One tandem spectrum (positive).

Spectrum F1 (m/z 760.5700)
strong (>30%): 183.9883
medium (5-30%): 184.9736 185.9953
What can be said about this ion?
Ion formula probably C45H78NO8+. It comes off at 1150 s.

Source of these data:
Sample origin: Homo sapiens
Mass spectrometer: LTQ Velos ETD
Run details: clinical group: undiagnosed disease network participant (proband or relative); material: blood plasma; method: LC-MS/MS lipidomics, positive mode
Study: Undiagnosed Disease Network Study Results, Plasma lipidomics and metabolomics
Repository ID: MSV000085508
